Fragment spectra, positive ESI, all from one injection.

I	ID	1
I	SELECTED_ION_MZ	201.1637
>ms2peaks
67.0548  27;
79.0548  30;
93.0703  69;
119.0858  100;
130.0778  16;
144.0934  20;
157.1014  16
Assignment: Best ion formula, uncertain: C15H21+. Confidence 0.81.

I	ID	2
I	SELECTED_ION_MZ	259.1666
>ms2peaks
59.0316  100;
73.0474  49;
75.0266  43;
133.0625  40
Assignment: The ion is C15H24NaO2+. Another ion of the same compound would help confirm this. Much of the strong signal is not assigned to this ion.

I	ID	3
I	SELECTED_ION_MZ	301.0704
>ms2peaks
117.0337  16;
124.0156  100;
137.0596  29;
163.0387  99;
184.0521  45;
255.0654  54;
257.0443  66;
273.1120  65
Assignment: Precursor loses CH2O2 to 255.0654. Best ion formula, uncertain: C16H13O6+. Confidence 0.84.
